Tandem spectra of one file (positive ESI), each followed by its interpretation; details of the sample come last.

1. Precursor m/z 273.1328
89.0597 100 = C4H9O2+ (loss of C9H12O4); 113.0596 72 = C6H9O2+ (loss of C7H12O4); 133.0858 64 = C6H13O3+ (loss of C7H8O3); 139.0753 9 = C8H11O2+ (loss of C5H10O4); 150.0630 10; 167.0702 18 = C9H11O3+ (loss of C4H10O3); 185.0807 39 = C9H13O4+ (loss of C4H8O2); 191.0853 46; 255.0567 44; 273.1328 84 = precursor
What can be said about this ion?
Tentative composition C13H21O6+. Another ion of the same compound would help confirm this. Estimated probability 0.60. tR 2.9 min.

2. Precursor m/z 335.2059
97.0648 8 = C6H9O+; 99.0440 4; 113.0597 6 = C6H9O2+; 115.0753 100 = C6H11O2+ from *C(=O)CCCCCO; 141.0909 4 = C8H13O2+ (loss of C8H18O5); 159.1016 13 = C8H15O3+ from *CCOC(=O)CCCCCO; 170.1256 4; 201.0755 3; 203.1276 4; 273.1693 3
What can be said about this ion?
[M+H]+ of C16H30O7, probably O=C(CCCCCO)OCCCCCC(=O)OCCOCCO. Estimated probability 0.74. tR 2.9 min.
Chance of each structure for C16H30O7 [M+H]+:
  O=C(CCCCCO)OCCCCCC(=O)OCCOCCO (0.74)
  2-[2-(6-hydroxyhexanoyloxy)ethoxy]ethyl 6-hydroxyhexanoate, O=C(CCCCCO)OCCOCCOC(=O)CCCCCO (0.04)
  none of these (0.22)

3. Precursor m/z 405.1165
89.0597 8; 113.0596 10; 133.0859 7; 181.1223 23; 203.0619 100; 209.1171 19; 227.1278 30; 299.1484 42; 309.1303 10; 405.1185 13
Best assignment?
The ion at 203.0619 would be the monomer if this is a proton-bound dimer. Low-mass fragments fit 133.0859 C6H13O3+, 113.0596 C6H9O2+, 89.0597 C4H9O2+. tR 2.9 min.

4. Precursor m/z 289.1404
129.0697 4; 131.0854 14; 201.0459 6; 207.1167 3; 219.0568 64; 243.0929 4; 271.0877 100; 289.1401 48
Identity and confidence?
Tentative composition C15H22NaO4+. Another ion of the same compound would help confirm this. Some main peaks are unassigned, so the spectrum may be mixed. tR 2.9 min.

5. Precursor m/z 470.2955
89.0597 48 = C4H9O2+; 113.0596 2; 133.0858 100 = C6H13O3+; 303.1796 54; 347.2063 6
Best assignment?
Tentatively C#CCOCCOCCOCCOCCOCCOCCOCCOCCOCCO (C21H40O10, [M+NH4]+). Estimated probability 0.63. tR 2.9 min.
Chance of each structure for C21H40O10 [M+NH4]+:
  C#CCOCCOCCOCCOCCOCCOCCOCCOCCOCCO (0.63)
  none of these (0.37)

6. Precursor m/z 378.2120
109.1011 11 = C8H13+; 113.0595 54 = C6H9O2+; 133.0857 9 = C6H13O3+; 137.0959 24 = C9H13O+; 183.1014 17 = C10H15O3+ (loss of C7H17NO5); 199.1326 12 = C11H19O3+ (loss of C6H13NO5); 211.0963 12; 227.1276 97 = C12H19O4+ (loss of C5H13NO4); 255.1223 100; 343.1748 27 = C17H27O7+ (loss of H2O + NH3)
Identity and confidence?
Ion C17H32NO8+, likely [M+NH4]+ of C17H28O8; structure open. Estimated probability 0.97. tR 3.0 min.

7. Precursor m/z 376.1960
89.0597 18 = C4H9O2+; 113.0596 57 = C6H9O2+; 133.0858 23 = C6H13O3+; 135.0803 9 = C9H11O+; 163.0752 13 = C10H11O2+; 225.1120 32 = C12H17O4+ (loss of C5H13NO4); 253.1068 100; 313.1645 7 = C16H25O6+ (loss of CH5NO2); 341.1594 23 = C17H25O7+ (loss of H2O + NH3); 359.1692 9 = C17H27O8+ (loss of NH3)
What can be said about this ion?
Ion C17H30NO8+, likely [M+NH4]+ of C17H26O8; structure open. Estimated probability 0.94. tR 3.0 min.

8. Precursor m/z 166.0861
94.0651 9 = C6H8N+ (loss of C3H4O2); 120.0443 5 = C7H6NO+ (loss of C2H6O); 138.0548 100 = C7H8NO2+ (loss of C2H4); 151.0627 14 = C8H9NO2+•; 166.0861 93 = precursor
Identity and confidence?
Tentatively benzocaine, CCOC(=O)c1ccc(N)cc1 (C9H11NO2, [M+H]+). Estimated probability 0.66. tR 3.0 min.
Chance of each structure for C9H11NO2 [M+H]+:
  benzocaine, CCOC(=O)c1ccc(N)cc1 (0.66)
  Ethyl 3-aminobenzoate, CCOC(=O)c1cccc(N)c1 (0.10)
  none of these (0.24)

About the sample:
Organism: Homo sapiens
Instrument: Q Exactive
Method: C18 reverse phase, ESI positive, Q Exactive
Material: tooth powder
Extract: methanol-water (1:1)
Clinical group: no disease reported
Data set: phase2 1000 teeth
Keywords: Teeth, Stains
